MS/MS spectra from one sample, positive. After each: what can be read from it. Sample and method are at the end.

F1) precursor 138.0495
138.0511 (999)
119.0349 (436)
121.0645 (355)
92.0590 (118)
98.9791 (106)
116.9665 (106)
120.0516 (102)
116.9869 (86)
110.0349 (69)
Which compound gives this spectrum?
Best ion formula, uncertain: C5H5N4O+. The selected precursor is its M+1 isotope peak. RT 33 s.

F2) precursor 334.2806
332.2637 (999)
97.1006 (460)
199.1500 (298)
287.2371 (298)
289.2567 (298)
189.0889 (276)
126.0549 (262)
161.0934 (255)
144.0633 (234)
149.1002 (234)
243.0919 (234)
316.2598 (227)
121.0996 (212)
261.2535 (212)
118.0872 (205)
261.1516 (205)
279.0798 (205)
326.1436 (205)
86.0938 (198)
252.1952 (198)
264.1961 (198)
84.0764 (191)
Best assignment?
Low-mass fragments fit 126.0549 C6H8NO2+, 97.1006 C7H13+. Formula: undetermined. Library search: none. RT 43 s.

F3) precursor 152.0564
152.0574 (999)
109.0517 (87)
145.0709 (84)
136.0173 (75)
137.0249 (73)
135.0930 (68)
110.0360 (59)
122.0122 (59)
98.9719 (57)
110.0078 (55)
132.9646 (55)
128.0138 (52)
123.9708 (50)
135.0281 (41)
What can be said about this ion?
Best ion formula, uncertain: C5H6N5O+. This scan alone may not settle the call. RT 44 s.

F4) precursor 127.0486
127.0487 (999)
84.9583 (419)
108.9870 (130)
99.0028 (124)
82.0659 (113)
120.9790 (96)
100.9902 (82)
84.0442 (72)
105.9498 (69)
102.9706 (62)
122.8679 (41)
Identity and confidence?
Low-mass fragments fit 84.0442 C4H6NO+. Commonly read as 84.0442 (glutamate or glutamine fragment), though other structures fit. Formula: undetermined. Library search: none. RT 85 s.

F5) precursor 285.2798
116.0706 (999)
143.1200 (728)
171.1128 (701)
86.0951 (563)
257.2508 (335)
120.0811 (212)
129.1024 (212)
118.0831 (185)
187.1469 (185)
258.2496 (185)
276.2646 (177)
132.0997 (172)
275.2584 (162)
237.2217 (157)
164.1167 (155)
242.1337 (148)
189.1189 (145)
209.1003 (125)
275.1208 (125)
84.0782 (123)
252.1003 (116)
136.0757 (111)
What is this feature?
Formula: undetermined. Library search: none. RT 137 s.

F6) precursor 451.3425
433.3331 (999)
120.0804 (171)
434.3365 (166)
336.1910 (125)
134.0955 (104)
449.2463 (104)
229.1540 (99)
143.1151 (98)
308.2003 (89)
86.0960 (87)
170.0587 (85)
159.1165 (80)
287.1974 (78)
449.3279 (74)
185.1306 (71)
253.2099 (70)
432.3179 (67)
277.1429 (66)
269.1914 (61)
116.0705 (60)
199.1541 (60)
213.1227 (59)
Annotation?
Low-mass fragments fit 159.1165 C12H15+, 120.0804 C8H10N+, 116.0705 C5H10NO2+, 86.0960 C5H12N+. Commonly read as 120.0804 (phenylalanine immonium), though other structures fit. Formula: undetermined. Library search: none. RT 197 s.

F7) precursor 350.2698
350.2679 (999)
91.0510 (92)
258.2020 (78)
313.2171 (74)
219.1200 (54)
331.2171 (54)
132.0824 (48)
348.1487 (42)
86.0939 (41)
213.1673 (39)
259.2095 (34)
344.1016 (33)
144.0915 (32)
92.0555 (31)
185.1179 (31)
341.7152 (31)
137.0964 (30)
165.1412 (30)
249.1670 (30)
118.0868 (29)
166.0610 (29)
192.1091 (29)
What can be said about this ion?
Best ion formula, uncertain: C21H36NO3+. RT 208 s.

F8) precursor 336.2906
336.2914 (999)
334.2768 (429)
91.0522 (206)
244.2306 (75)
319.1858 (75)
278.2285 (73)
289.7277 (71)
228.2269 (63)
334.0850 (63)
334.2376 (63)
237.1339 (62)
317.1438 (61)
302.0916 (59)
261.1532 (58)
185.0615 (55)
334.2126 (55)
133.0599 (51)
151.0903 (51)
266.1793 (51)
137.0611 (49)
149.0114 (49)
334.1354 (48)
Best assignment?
Best ion formula, uncertain: C21H38NO2+. RT 211 s.

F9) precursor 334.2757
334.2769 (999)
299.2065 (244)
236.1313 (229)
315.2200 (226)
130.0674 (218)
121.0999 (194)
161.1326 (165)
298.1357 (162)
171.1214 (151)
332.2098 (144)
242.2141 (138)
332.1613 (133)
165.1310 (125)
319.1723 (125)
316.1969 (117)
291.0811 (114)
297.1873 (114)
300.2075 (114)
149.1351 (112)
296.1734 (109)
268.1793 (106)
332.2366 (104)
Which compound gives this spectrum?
Best ion formula, uncertain: C21H36NO2+. RT 217 s.

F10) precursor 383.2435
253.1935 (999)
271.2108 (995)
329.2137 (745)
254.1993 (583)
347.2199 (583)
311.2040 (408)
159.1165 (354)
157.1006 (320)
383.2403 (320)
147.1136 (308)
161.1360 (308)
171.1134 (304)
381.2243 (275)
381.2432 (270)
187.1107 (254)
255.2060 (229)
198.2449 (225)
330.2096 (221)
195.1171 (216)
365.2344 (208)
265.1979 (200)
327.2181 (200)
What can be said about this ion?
Best ion formula, uncertain: C21H35O6+. RT 223 s.

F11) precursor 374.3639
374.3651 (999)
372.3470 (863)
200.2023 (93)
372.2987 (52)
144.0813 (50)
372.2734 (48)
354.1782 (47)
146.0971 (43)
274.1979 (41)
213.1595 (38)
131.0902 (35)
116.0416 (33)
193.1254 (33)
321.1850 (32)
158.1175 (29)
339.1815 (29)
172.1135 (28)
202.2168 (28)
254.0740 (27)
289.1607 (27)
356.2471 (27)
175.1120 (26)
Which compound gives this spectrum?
Low-mass fragments fit 144.0813 C10H10N+. Formula candidates: C22H48NO3+ (score 0.45, explains 37%). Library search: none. RT 230 s.

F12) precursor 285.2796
257.2485 (999) [C16H33O2+ (C2H4 lost)]
285.2792 (537) [C18H37O2+ (precursor)]
83.0859 (173) [C6H11+]
270.1949 (107)
199.0246 (100)
220.2135 (98)
101.0561 (77)
143.1088 (77)
266.1367 (77)
83.0578 (75)
156.0779 (75)
245.1587 (75)
266.0759 (75)
125.1262 (72)
216.1188 (72)
238.0890 (72)
97.0990 (70)
236.1294 (70)
265.1665 (70)
270.1481 (70)
272.0904 (70)
196.2155 (68)
Identity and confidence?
[M+H]+ of C18H36O2; a weak lead is ethyl hexadecanoate, CCCCCCCCCCCCCCCC(=O)OCC or something close to it. Estimated probability 0.68. RT 236 s.
Chance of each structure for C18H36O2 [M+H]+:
ethyl hexadecanoate, CCCCCCCCCCCCCCCC(=O)OCC, p=0.35
stearic acid, CCCCCCCCCCCCCCCCCC(=O)O, p=0.13
not listed, p=0.52

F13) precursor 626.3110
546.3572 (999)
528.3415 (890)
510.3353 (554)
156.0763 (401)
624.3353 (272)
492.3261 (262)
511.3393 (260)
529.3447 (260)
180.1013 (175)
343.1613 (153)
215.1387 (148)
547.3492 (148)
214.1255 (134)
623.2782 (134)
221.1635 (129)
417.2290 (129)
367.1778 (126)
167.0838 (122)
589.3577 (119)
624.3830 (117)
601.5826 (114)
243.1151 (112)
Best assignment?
Low-mass fragments fit 156.0763 C6H10N3O2+. Formula: undetermined. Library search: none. RT 249 s.

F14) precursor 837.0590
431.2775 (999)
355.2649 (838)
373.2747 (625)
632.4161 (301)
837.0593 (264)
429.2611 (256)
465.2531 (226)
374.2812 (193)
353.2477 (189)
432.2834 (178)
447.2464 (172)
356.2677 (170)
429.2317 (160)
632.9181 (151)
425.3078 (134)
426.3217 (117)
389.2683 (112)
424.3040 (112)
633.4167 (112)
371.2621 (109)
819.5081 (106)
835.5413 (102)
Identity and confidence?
Formula: undetermined. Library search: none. RT 312 s.

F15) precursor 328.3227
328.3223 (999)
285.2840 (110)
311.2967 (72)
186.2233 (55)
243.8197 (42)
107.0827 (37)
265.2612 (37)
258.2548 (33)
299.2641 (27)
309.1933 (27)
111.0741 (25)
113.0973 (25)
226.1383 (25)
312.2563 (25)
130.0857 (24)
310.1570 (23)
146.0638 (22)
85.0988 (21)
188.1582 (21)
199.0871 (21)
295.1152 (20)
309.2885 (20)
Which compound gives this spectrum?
Best ion formula, uncertain: C20H42NO2+. RT 357 s.

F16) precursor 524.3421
488.3238 (999)
142.0268 (712) [C6H6O4+•]
150.0587 (661) [C5H12NO2S+]
506.3287 (525) [C29H48NO4S+ (H2O lost)]
132.1027 (480) [C6H14NO2+]
489.3259 (326)
524.3474 (307)
339.2659 (261)
321.2612 (210) [C21H37S+]
507.3323 (185)
133.1045 (150)
322.2638 (135)
491.3247 (135)
440.3156 (126) [C28H42NO3+ (CH8O2S lost)]
216.1890 (120)
149.1331 (107) [C11H17+]
357.2773 (104) [C24H37O2+ (C5H13NO3S lost)]
147.1184 (102)
229.1949 (101) [C17H25+]
522.3589 (101)
175.1466 (99)
229.1612 (95) [C13H25OS+]
What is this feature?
The ion is C29H50NO5S+. Class: Steroids and steroid derivatives. Estimated probability 0.98. RT 405 s.

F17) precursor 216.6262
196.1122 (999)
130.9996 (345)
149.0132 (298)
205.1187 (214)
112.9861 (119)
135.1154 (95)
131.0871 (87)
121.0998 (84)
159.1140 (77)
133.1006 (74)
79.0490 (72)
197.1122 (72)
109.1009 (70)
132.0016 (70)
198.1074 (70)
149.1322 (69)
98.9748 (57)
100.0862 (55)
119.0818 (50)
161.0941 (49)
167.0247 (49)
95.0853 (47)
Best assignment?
Formula: undetermined. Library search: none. RT 520 s.

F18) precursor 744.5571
184.0740 (999) [C5H15NO4P+]
744.5493 (423) [C41H79NO8P+ (precursor)]
185.0768 (99)
602.5228 (99)
742.5399 (94)
601.5202 (90) [C39H69O4+ (C2H10NO4P lost)]
184.0464 (51)
361.2726 (44) [C23H37O3+]
124.9981 (40)
325.2104 (38)
175.1474 (37)
741.5486 (35)
568.9102 (31)
603.5312 (31)
362.2753 (30)
Which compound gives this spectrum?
The ion is C41H79NO8P+. Class: Glycerophospholipids. This scan alone may not settle the call. Estimated probability 0.96. RT 562 s.

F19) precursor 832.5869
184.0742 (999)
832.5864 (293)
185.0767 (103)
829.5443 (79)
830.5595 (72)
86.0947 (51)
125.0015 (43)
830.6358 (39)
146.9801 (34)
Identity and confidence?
The ion is C46H84NNaO8P+. Another ion of the same compound would help confirm this. RT 565 s.

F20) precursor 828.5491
828.5512 (999) [C46H80NNaO8P+ (precursor)]
184.0734 (850)
146.9818 (300) [C2H5NaO4P+]
645.4882 (293)
769.4764 (281) [C43H71NaO8P+ (C3H9N lost)]
771.4956 (122)
646.4923 (111)
86.0950 (108)
647.5082 (84)
772.4867 (79) [C42H72NNaO8P+ (C4H8 lost)]
770.4843 (68)
623.4987 (58)
566.5554 (57)
648.4898 (56)
361.2762 (55)
185.0747 (51)
826.5393 (38)
825.5744 (37)
441.2341 (35)
624.5228 (33)
645.3694 (33)
514.2448 (32)
What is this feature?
Best ion formula, uncertain: C46H80NNaO8P+. Class: Glycerophospholipids. Estimated probability 0.63. RT 576 s.

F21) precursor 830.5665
184.0731 (999)
830.5635 (803) [C46H82NNaO8P+ (precursor)]
828.5425 (235)
146.9813 (226) [C2H5NaO4P+]
647.5039 (226)
771.4912 (164) [C43H73NaO8P+ (C3H9N lost)]
648.5101 (151)
770.4987 (86)
625.5226 (85)
185.0764 (82)
567.5688 (80) [C37H75O3+]
645.5043 (72)
646.4911 (63) [C37H70NNaO4P+ (C9H12O4 lost)]
772.5114 (63)
86.0952 (58)
489.2363 (57) [C25H39NaO6P+]
645.4327 (56)
826.5333 (52)
769.4780 (50)
649.5006 (49)
646.2524 (47)
166.9161 (44)
Which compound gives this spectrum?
The ion is C46H82NNaO8P+. This scan alone may not settle the call. Estimated probability 0.91. RT 615 s.

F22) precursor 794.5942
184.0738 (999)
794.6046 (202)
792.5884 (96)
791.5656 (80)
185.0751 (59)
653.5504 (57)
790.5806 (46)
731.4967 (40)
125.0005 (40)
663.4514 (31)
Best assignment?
Best ion formula, uncertain: C46H83NO7P+. The selected precursor is its M+2 isotope peak. Estimated probability 0.56. RT 737 s.

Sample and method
Sample origin: Mus musculus
Instrument: maXis
Time: 6 months
Extract: ethanol-water (9:1)
Antibiotics: none
Method: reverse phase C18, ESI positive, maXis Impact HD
Strain: C57Bl/6
Genotype: Iga knockout
Health: obese no IgA
Treatment: high-fat diet
Material: feces
Dataset: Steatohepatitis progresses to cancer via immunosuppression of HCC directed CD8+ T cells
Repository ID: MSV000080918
